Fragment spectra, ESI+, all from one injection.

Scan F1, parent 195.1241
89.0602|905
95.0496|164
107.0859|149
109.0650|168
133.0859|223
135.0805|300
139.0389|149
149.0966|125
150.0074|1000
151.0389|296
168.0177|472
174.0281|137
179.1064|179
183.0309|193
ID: Low-mass fragments fit 149.0966 C10H13O+, 135.0805 C9H11O+, 89.0602 C4H9O2+. Often a marker: 89.0602 (polyethylene glycol unit); isomers are possible. No formula scored well. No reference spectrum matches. tR 97 s.

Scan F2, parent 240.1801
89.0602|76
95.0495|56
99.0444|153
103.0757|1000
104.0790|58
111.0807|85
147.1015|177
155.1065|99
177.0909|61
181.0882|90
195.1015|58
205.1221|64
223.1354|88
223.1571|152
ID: Likely Tetraglyme, COCCOCCOCCOCCOC (C10H22O5, [M+NH4]+). Likely class: Organooxygen compounds. (p = 0.86). tR 123 s.
Peak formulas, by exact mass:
89.0602 C4H9O2+ from *COCCOC
95.0495 C6H7O+
99.0444 C5H7O2+
103.0757 C5H11O2+ from *CCOCCOC
111.0807 C7H11O+
147.1015 C7H15O3+ from *CCOCCOCCOC
155.1065 C9H15O2+ loss of CH11NO3
Candidates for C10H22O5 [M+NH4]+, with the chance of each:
Tetraglyme, COCCOCCOCCOCCOC (86%)
other (14%)

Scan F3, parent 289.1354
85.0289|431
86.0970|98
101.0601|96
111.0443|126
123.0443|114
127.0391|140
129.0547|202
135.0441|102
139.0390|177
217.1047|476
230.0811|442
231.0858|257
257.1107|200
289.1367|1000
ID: Mass differences fit CH4O to 257.1107. Low-mass fragments fit 101.0601 C5H9O2+, 86.0970 C5H12N+, 85.0289 C4H5O2+. Often a marker: 86.0970 (leucine or isoleucine immonium); isomers are possible. No formula scored well. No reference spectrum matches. tR 37 s.

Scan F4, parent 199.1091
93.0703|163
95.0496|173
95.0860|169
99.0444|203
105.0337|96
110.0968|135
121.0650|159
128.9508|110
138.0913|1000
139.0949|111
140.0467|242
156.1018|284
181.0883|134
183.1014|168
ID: Low-mass fragments fit 138.0913 C8H12NO+, 121.0650 C8H9O+, 110.0968 C7H12N+, 99.0444 C5H7O2+, 95.0860 C7H11+, 95.0496 C6H7O+, 93.0703 C7H9+. No formula scored well. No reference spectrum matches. tR 94 s.

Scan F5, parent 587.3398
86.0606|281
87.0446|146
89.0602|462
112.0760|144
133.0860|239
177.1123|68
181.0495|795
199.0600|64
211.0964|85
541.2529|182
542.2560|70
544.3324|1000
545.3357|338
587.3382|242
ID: Mass differences fit HNCO to 544.3324. Low-mass fragments fit 112.0760 C6H10NO+, 89.0602 C4H9O2+, 87.0446 C4H7O2+, 86.0606 C4H8NO+. Often a marker: 89.0602 (polyethylene glycol unit); isomers are possible. No formula scored well. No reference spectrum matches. tR 139 s.

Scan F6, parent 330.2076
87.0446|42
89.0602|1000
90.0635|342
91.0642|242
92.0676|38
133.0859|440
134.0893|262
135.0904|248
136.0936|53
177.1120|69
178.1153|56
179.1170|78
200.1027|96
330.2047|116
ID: Low-mass fragments fit 89.0602 C4H9O2+. Often a marker: 89.0602 (polyethylene glycol unit); isomers are possible. No formula scored well. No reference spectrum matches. tR 110 s.

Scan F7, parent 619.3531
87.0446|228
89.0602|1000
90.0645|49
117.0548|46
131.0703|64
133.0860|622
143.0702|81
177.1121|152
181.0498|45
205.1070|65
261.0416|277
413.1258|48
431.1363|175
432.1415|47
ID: Ion C27H55O15+, likely [M+H]+ of C27H54O15; structure open. (p = 0.71). tR 168 s.
Peak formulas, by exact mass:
87.0446 C4H7O2+
89.0602 C4H9O2+
117.0548 C5H9O3+
131.0703 C6H11O3+
143.0702 C7H11O3+
181.0498 C9H9O4+
205.1070 C9H17O5+
Candidates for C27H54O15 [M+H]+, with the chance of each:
O=C(O)CCOCCOCCOCCOCCOCCOCCOCCOCCOCCOCCOCCOCCO (23%)
COC(=O)COCCOCCOCCOCCOCCOCCOCCOCCOCCOCCOCCOCCO (17%)
other (60%)

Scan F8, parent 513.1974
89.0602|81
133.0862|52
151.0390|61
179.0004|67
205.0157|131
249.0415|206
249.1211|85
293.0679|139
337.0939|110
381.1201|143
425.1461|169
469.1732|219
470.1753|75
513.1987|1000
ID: Low-mass fragments fit 89.0602 C4H9O2+. Often a marker: 89.0602 (polyethylene glycol unit); isomers are possible. No formula scored well. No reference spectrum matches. tR 136 s.

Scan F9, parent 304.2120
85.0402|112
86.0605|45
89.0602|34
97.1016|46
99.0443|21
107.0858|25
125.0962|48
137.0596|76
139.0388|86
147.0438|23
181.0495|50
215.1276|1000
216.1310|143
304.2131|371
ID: Ion C15H30NO5+, likely [M]+ of C15H30NO5; structure open. (p = 0.75). tR 139 s.
Peak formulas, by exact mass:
86.0605 C4H8NO+
97.1016 C7H13+
125.0962 C8H13O+
137.0596 C8H9O2+
139.0388 C7H7O3+
215.1276 C11H19O4+ loss of C4H11NO
304.2131 C15H30NO5+ (precursor)
Candidates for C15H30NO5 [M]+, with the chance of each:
C[N+](C)(CCO)CCOC(=O)CCCCCCCC(=O)O (in silico) (18%)
other (82%)

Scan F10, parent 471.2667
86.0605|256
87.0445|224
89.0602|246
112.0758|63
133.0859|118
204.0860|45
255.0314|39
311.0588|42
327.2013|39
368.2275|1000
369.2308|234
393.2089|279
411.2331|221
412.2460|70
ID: Low-mass fragments fit 112.0758 C6H10NO+, 89.0602 C4H9O2+, 87.0445 C4H7O2+, 86.0605 C4H8NO+. Often a marker: 89.0602 (polyethylene glycol unit); isomers are possible. No formula scored well. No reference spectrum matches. tR 113 s.

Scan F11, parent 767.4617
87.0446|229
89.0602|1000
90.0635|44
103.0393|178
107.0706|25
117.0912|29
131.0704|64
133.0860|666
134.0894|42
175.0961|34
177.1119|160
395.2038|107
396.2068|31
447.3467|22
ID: Likely HO-PEG17-OH, OCCOCCOCCOCCOCCOCCOCCOCCOCCOCCOCCOCCOCCOCCOCCOCCOCCO (C34H70O18, [M+H]+). Likely class: Organooxygen compounds. (p = 0.79). tR 166 s.
Peak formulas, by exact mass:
87.0446 C4H7O2+
89.0602 C4H9O2+ from *CCOCCO
103.0393 C4H7O3+
131.0704 C6H11O3+
Candidates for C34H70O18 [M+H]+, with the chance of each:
HO-PEG17-OH, OCCOCCOCCOCCOCCOCCOCCOCCOCCOCCOCCOCCOCCOCCOCCOCCOCCO (79%)
other (21%)

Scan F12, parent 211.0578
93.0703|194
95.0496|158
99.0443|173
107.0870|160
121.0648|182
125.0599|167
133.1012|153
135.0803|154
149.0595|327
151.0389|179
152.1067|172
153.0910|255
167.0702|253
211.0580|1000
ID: Low-mass fragments fit 125.0599 C7H9O2+, 99.0443 C5H7O2+, 95.0496 C6H7O+. No formula scored well. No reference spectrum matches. tR 66 s.

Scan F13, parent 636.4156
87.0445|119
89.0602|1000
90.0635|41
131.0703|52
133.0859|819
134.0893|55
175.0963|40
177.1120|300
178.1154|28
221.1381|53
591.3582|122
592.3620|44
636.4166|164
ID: Ion C28H62NO14+, likely [M+NH4]+ of C28H58O14; structure open. (p = 0.75). tR 150 s.
Peak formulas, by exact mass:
87.0445 C4H7O2+
89.0602 C4H9O2+
131.0703 C6H11O3+
175.0963 C8H15O4+
221.1381 C10H21O5+
591.3582 C26H55O14+ loss of C2H7N
636.4166 C28H62NO14+ (precursor)
Candidates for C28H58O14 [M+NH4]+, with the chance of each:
CCOCCOCCOCCOCCOCCOCCOCCOCCOCCOCCOCCOCCOCCO (44%)
other (56%)

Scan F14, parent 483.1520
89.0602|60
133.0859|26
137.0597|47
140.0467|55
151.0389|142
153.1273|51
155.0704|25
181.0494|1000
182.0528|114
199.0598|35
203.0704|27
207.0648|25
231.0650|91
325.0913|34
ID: [M+H]+ of C22H26O12; a weak lead is 4-Hydroxy-2-methoxyphenol 1-O-(6-O-syringoyl)glucoside, COc1cc(O)ccc1OC1OC(COC(=O)c2cc(OC)c(O)c(OC)c2)C(O)C(O)C1O or something close to it. Likely class: Tannins. (p = 0.51). tR 152 s.
Peak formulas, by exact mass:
89.0602 C4H9O2+
137.0597 C8H9O2+
151.0389 C8H7O3+
153.1273 C10H17O+
181.0494 C9H9O4+
231.0650 C13H11O4+
Candidates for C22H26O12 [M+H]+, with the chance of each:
COc1cc(OC2OC(COC(=O)c3cc(OC)c(O)c(OC)c3)C(O)C(O)C2O)ccc1O (13%)
4-Hydroxy-2-methoxyphenol 1-O-(6-O-syringoyl)glucoside, COc1cc(O)ccc1OC1OC(COC(=O)c2cc(OC)c(O)c(OC)c2)C(O)C(O)C1O (7%)
other (80%)

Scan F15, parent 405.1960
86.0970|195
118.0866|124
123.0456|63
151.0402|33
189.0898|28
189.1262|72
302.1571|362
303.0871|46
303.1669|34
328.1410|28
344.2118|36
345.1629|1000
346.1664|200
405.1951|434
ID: Low-mass fragments fit 118.0866 C5H12NO2+, 86.0970 C5H12N+. Often a marker: 86.0970 (leucine or isoleucine immonium); isomers are possible. No formula scored well. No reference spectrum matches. tR 45 s.

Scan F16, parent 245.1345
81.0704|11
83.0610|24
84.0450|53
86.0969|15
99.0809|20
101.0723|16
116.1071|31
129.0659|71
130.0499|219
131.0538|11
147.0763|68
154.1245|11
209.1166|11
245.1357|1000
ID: Ion formula probably C10H22NaO5+. Another ion of the same compound would help confirm this. tR 123 s.

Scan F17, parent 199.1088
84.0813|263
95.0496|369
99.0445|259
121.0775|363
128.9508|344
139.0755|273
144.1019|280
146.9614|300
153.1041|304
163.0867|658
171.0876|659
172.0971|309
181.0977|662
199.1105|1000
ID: Mass differences fit H2O to 181.0977, HCN to 172.0971, CH2O2 to 153.1041. Low-mass fragments fit 172.0971 C8H14NO3+, 144.1019 C7H14NO2+, 99.0445 C5H7O2+, 95.0496 C6H7O+, 84.0813 C5H10N+. Often a marker: 84.0813 (lysine or pipecolate immonium); isomers are possible. No formula scored well. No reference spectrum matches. tR 32 s.

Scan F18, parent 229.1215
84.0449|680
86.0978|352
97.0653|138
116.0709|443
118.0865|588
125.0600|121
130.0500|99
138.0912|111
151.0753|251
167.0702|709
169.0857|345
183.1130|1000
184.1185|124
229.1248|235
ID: Mass differences fit C6H6 to 151.0753. Low-mass fragments fit 125.0600 C7H9O2+, 97.0653 C6H9O+. No formula scored well. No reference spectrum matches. tR 50 s.

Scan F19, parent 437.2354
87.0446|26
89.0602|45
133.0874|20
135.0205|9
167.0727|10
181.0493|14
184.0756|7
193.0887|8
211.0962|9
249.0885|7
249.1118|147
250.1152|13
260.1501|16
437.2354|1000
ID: The ion is C18H38NaO10+. Another ion of the same compound would help confirm this. tR 152 s.

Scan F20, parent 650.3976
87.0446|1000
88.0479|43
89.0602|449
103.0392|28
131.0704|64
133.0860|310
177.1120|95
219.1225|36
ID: Likely CC(=O)OCCOCCOCCOCCOCCOCCOCCOCCOCCOCCOCCOCCOCCO (C28H56O15, [M+NH4]+). Likely class: Carboxylic acids and derivatives. (p = 0.75). tR 171 s.
Peak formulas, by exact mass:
87.0446 C4H7O2+
89.0602 C4H9O2+
131.0704 C6H11O3+
Candidates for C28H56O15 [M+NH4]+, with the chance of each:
CC(=O)OCCOCCOCCOCCOCCOCCOCCOCCOCCOCCOCCOCCOCCO (75%)
other (25%)

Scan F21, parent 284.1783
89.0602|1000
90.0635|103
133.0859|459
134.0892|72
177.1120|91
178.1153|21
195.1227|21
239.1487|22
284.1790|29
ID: Likely Hexaethylene glycol, OCCOCCOCCOCCOCCOCCO (C12H26O7, [M+H]+). Likely class: Organooxygen compounds. What was isolated is the M+1 isotope of that ion. (p = 0.81). tR 98 s.

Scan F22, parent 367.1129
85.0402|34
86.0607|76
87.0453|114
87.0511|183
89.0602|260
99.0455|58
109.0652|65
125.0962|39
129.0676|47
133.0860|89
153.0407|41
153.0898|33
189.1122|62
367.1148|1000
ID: Ion formula probably C19H20NaO6+. tR 145 s.

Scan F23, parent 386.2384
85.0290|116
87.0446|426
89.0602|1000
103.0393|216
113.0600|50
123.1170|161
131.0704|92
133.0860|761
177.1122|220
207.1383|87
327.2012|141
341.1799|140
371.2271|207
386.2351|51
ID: Ion C16H36NO9+, likely [M+NH4]+ of C16H32O9; structure open. This scan alone may not settle the call. (p = 0.90). tR 116 s.
Peak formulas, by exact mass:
85.0290 C4H5O2+
87.0446 C4H7O2+
89.0602 C4H9O2+
103.0393 C4H7O3+
113.0600 C6H9O2+
123.1170 C9H15+
131.0704 C6H11O3+
207.1383 C13H19O2+
327.2012 C14H31O8+ loss of C2H5NO
341.1799 C14H29O9+ loss of C2H7N
386.2351 C16H36NO9+ (precursor)
Candidates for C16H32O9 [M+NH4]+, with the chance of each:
CCOC(=O)COCCOCCOCCOCCOCCOCCO (10%)
other (90%)

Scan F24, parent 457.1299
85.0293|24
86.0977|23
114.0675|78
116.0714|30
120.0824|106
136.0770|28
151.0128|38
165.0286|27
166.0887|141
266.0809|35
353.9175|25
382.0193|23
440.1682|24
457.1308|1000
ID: Low-mass fragments fit 116.0714 C5H10NO2+, 85.0293 C4H5O2+. No formula scored well. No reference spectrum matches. tR 36 s.

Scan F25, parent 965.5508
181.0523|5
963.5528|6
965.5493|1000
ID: The ion is C42H86NaO22+. Another ion of the same compound would help confirm this. tR 176 s.

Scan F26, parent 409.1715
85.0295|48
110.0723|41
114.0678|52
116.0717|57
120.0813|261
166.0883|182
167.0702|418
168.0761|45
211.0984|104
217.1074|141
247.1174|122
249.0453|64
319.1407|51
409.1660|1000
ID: Low-mass fragments fit 120.0813 C8H10N+. Often a marker: 120.0813 (phenylalanine immonium); isomers are possible. No formula scored well. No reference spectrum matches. tR 36 s.

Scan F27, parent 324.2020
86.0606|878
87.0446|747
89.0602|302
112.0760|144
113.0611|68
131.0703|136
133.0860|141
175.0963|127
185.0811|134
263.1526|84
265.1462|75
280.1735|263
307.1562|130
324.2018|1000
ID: Ion formula probably C14H30NO7+. (p = 0.70). tR 102 s.
Peak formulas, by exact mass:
86.0606 C4H8NO+
87.0446 C4H7O2+
89.0602 C4H9O2+
112.0760 C6H10NO+
131.0703 C6H11O3+
175.0963 C8H15O4+
324.2018 C14H30NO7+ (precursor)
Candidates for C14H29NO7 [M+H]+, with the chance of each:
CC(=O)NCCOCCOCCOCCOCCOCCO (21%)
NCCCC(=O)OCCOCCOCCOCCOCCO (in silico) (7%)
CC(=O)OCCOCCOCCOCCOCCOCCN (4%)
other (68%)

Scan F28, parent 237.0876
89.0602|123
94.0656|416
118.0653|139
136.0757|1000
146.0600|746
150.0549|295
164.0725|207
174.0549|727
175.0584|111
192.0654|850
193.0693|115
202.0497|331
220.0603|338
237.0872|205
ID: Reads as calcium adduct ion (CaC7H19NO5+). (p = 0.56). tR 37 s.

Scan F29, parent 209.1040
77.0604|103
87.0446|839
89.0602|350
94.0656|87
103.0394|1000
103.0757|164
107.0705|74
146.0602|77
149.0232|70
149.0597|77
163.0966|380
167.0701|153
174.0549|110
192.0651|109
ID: Low-mass fragments fit 107.0705 C4H11O3+, 103.0757 C5H11O2+, 103.0394 C4H7O3+, 94.0656 C6H8N+, 89.0602 C4H9O2+, 87.0446 C4H7O2+, 77.0604 C3H9O2+. Often a marker: 89.0602 (polyethylene glycol unit); isomers are possible. No formula scored well. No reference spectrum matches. tR 38 s.

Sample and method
Organism: Homo sapiens
Instrument: Q Exactive
Preparation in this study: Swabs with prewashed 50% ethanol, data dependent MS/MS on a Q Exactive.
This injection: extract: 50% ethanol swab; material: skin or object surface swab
Dataset: MS Group 4 Person 4.1 through 4.4
